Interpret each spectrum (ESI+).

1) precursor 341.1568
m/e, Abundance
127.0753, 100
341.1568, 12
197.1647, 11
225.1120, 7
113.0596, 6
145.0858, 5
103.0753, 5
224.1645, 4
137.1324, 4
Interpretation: Best ion formula, uncertain: C15H26NaO7+. This spectrum alone may not be enough to confirm it. Retention time: 2.9 min.
Fragment ions: 103.0753: C5H11O2+; 113.0596: C6H9O2+; 127.0753: C7H11O2+; 137.1324: C10H17+; 145.0858: C7H13O3+; 225.1120: C12H17O4+; 341.1568: precursor

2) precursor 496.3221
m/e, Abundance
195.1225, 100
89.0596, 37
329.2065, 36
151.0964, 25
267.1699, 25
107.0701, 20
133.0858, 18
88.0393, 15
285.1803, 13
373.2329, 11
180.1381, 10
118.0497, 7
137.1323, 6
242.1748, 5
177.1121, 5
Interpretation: Fragments with one fitting formula: 151.0964 C6H15O4+, 137.1323 C10H17+, 133.0858 C6H13O3+, 118.0497 C4H8NO3+, 107.0701 C4H11O3+, 89.0596 C4H9O2+, 88.0393 C3H6NO2+. Possible markers: 133.0858 (polyethylene glycol unit), 89.0596 (polyethylene glycol unit). Retention time: 2.9 min.

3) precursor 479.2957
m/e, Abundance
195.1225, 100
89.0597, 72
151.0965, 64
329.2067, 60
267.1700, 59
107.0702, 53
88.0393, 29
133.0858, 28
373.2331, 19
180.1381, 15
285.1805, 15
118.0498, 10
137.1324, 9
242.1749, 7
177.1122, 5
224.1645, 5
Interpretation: Fragments with one fitting formula: 151.0965 C6H15O4+, 137.1324 C10H17+, 133.0858 C6H13O3+, 118.0498 C4H8NO3+, 107.0702 C4H11O3+, 89.0597 C4H9O2+, 88.0393 C3H6NO2+. Possible markers: 133.0858 (polyethylene glycol unit), 89.0597 (polyethylene glycol unit). Formula candidates: C22H43N2O9+ (90% of fragment height). Retention time: 2.9 min.

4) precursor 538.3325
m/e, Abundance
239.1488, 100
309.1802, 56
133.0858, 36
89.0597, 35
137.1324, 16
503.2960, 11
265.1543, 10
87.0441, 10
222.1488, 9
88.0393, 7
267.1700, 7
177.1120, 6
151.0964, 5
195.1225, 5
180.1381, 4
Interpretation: Mass differences fit H2O + NH3 to 503.2960. Fragments with one fitting formula: 137.1324 C10H17+, 133.0858 C6H13O3+, 89.0597 C4H9O2+, 88.0393 C3H6NO2+, 87.0441 C4H7O2+. Possible markers: 133.0858 (polyethylene glycol unit), 89.0597 (polyethylene glycol unit). Retention time: 3.0 min.

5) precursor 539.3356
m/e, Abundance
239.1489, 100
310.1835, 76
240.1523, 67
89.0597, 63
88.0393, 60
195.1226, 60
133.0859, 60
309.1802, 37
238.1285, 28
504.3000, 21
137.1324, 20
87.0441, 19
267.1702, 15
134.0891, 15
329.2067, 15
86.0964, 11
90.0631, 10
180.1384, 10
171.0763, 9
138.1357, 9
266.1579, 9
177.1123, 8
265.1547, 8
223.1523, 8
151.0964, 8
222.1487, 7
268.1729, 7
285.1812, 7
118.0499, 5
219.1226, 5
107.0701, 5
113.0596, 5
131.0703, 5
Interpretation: Mass differences fit H2O + NH3 to 504.3000. Fragments with one fitting formula: 171.0763 C7H11N2O3+, 151.0964 C6H15O4+, 137.1324 C10H17+, 133.0859 C6H13O3+, 118.0499 C4H8NO3+, 89.0597 C4H9O2+, 88.0393 C3H6NO2+, 87.0441 C4H7O2+, 86.0964 C5H12N+. Possible markers: 133.0859 (polyethylene glycol unit), 89.0597 (polyethylene glycol unit). Retention time: 3.0 min.

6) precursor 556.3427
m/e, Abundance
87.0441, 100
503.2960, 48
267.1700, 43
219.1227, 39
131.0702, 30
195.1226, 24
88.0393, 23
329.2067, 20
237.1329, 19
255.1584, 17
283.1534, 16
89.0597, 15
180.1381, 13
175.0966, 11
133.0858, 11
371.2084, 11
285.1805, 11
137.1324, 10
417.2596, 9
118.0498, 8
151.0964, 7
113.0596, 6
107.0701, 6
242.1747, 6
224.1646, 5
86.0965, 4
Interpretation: Fragments with one fitting formula: 151.0964 C6H15O4+, 137.1324 C10H17+, 133.0858 C6H13O3+, 131.0702 C6H11O3+, 118.0498 C4H8NO3+, 113.0596 C6H9O2+, 107.0701 C4H11O3+, 89.0597 C4H9O2+, 88.0393 C3H6NO2+, 87.0441 C4H7O2+. Possible markers: 89.0597 (polyethylene glycol unit). Retention time: 3.0 min.

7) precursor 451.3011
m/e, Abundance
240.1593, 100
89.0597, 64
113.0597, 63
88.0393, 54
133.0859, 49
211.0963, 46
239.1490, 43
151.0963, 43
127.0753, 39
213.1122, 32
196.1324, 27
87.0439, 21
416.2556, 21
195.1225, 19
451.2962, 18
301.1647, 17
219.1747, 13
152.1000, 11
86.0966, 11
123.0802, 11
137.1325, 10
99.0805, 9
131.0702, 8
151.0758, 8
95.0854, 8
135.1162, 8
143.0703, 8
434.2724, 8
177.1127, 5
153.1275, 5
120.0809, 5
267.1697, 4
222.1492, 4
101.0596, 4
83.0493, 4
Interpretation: Formula candidates: C21H43N2O8+ (89% of fragment height). Under C21H43N2O8+: fragment formulas: 240.1593 C13H22NO3+, 239.1490 C10H23O6+, 222.1492 C13H20NO2+, 219.1747 C15H23O+, 213.1122 C11H17O4+, 211.0963 C11H15O4+, 196.1324 C11H18NO2+, 195.1225 C8H19O5+, 177.1127 C8H17O4+, 153.1275 C10H17O+, 151.0963 C6H15O4+, 151.0758 C9H11O2+, 143.0703 C7H11O3+, 137.1325 C10H17+, 135.1162 C10H15+, 133.0859 C6H13O3+, 131.0702 C6H11O3+, 127.0753 C7H11O2+, 123.0802 C8H11O+, 120.0809 C8H10N+, 113.0597 C6H9O2+, 101.0596 C5H9O2+, 99.0805 C6H11O+, 95.0854 C7H11+, 89.0597 C4H9O2+, 88.0393 C3H6NO2+, 87.0439 C4H7O2+, 86.0966 C5H12N+, 83.0493 C5H7O+. Retention time: 3.0 min.

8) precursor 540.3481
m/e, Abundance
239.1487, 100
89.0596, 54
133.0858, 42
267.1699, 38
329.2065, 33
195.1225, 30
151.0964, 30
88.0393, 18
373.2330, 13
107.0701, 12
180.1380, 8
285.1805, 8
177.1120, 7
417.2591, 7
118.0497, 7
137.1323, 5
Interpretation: Fragments with one fitting formula: 151.0964 C6H15O4+, 133.0858 C6H13O3+, 118.0497 C4H8NO3+, 107.0701 C4H11O3+, 89.0596 C4H9O2+, 88.0393 C3H6NO2+. Possible markers: 133.0858 (polyethylene glycol unit), 89.0596 (polyethylene glycol unit). Retention time: 3.0 min.

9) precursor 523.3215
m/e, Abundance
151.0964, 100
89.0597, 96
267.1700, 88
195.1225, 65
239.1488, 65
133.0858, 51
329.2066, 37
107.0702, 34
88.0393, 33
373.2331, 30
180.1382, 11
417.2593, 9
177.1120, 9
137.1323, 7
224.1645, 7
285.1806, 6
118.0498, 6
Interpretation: Formula candidates: C24H47N2O10+ (100% of fragment height). Under C24H47N2O10+: main product ions: 417.2593 C20H37N2O7+, 373.2331 C18H33N2O6+, 329.2066 C16H29N2O5+, 285.1806 C14H25N2O4+, 267.1700 C14H23N2O3+, 239.1488 C10H23O6+, 224.1645 C13H22NO2+, 195.1225 C8H19O5+, 180.1382 C11H18NO+, 177.1120 C8H17O4+, 151.0964 C6H15O4+, 137.1323 C10H17+, 133.0858 C6H13O3+, 118.0498 C4H8NO3+, 107.0702 C4H11O3+, 89.0597 C4H9O2+, 88.0393 C3H6NO2+. Retention time: 3.0 min.

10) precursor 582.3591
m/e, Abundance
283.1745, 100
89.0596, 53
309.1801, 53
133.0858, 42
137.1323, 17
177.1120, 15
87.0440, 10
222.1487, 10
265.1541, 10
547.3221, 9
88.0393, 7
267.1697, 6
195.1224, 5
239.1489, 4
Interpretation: Fragments with one fitting formula: 137.1323 C10H17+, 133.0858 C6H13O3+, 89.0596 C4H9O2+, 88.0393 C3H6NO2+, 87.0440 C4H7O2+. Possible markers: 133.0858 (polyethylene glycol unit), 89.0596 (polyethylene glycol unit). Retention time: 3.0 min.

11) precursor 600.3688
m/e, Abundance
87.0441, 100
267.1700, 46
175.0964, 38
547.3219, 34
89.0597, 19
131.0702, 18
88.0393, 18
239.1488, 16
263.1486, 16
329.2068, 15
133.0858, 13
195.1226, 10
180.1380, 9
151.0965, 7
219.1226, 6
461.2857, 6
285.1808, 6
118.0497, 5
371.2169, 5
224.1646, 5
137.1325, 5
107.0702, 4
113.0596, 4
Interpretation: Fragments with one fitting formula: 151.0965 C6H15O4+, 133.0858 C6H13O3+, 131.0702 C6H11O3+, 118.0497 C4H8NO3+, 89.0597 C4H9O2+, 88.0393 C3H6NO2+, 87.0441 C4H7O2+. Possible markers: 89.0597 (polyethylene glycol unit). Retention time: 3.0 min.

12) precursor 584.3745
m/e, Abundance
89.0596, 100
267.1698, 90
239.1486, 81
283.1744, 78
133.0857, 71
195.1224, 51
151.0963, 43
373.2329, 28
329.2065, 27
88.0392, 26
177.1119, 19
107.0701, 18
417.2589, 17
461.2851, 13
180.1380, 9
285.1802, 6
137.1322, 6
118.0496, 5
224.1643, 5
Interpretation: Fragments with one fitting formula: 151.0963 C6H15O4+, 137.1322 C10H17+, 133.0857 C6H13O3+, 118.0496 C4H8NO3+, 107.0701 C4H11O3+, 89.0596 C4H9O2+, 88.0392 C3H6NO2+. Possible markers: 133.0857 (polyethylene glycol unit), 89.0596 (polyethylene glycol unit). Retention time: 3.0 min.

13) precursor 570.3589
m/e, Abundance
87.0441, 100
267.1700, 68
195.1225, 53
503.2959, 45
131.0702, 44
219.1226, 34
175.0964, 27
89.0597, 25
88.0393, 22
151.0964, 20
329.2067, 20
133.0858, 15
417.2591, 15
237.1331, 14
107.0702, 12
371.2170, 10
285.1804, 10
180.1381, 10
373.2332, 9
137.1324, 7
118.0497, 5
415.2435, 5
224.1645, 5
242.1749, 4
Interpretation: Fragments with one fitting formula: 151.0964 C6H15O4+, 137.1324 C10H17+, 133.0858 C6H13O3+, 131.0702 C6H11O3+, 118.0497 C4H8NO3+, 107.0702 C4H11O3+, 89.0597 C4H9O2+, 88.0393 C3H6NO2+, 87.0441 C4H7O2+. Possible markers: 133.0858 (polyethylene glycol unit), 89.0597 (polyethylene glycol unit). Retention time: 3.0 min.

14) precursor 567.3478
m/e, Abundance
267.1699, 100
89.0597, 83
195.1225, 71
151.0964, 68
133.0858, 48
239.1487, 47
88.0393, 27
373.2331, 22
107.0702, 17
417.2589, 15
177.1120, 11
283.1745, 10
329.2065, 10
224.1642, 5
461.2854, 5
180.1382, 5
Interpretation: Fragments with one fitting formula: 151.0964 C6H15O4+, 133.0858 C6H13O3+, 107.0702 C4H11O3+, 89.0597 C4H9O2+, 88.0393 C3H6NO2+. Possible markers: 133.0858 (polyethylene glycol unit), 89.0597 (polyethylene glycol unit). Formula candidates: C26H51N2O11+ (98% of fragment height). Retention time: 3.0 min.

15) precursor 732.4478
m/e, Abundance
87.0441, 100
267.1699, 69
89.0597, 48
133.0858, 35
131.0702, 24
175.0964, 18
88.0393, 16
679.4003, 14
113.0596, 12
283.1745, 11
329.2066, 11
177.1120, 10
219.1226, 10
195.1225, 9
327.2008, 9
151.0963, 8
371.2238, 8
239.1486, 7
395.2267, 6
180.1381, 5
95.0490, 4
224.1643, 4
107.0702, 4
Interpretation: Fragments with one fitting formula: 133.0858 C6H13O3+, 131.0702 C6H11O3+, 113.0596 C6H9O2+, 89.0597 C4H9O2+, 88.0393 C3H6NO2+, 87.0441 C4H7O2+. Possible markers: 133.0858 (polyethylene glycol unit), 89.0597 (polyethylene glycol unit). Retention time: 3.0 min.

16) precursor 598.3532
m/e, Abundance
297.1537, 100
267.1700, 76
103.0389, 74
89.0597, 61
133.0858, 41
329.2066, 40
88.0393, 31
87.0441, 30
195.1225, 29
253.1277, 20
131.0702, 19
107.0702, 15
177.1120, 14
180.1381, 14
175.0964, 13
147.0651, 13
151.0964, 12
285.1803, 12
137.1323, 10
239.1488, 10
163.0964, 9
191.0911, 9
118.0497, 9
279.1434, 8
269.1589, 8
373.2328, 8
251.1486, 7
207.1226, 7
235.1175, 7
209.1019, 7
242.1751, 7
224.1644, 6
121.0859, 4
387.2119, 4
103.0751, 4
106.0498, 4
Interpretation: Fragments with one fitting formula: 163.0964 C7H15O4+, 151.0964 C6H15O4+, 147.0651 C6H11O4+, 137.1323 C10H17+, 133.0858 C6H13O3+, 131.0702 C6H11O3+, 118.0497 C4H8NO3+, 107.0702 C4H11O3+, 103.0389 C4H7O3+, 89.0597 C4H9O2+, 88.0393 C3H6NO2+, 87.0441 C4H7O2+. Possible markers: 133.0858 (polyethylene glycol unit), 89.0597 (polyethylene glycol unit). Retention time: 3.0 min.

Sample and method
Organism or sample type: Homo sapiens
Mass spectrometer: Q Exactive
Method: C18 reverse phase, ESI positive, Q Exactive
Extract: methanol-water (1:1)
Material: tooth powder
Clinical group: no disease reported
Data set: phase2 1000 teeth
Tags: Teeth, Stains
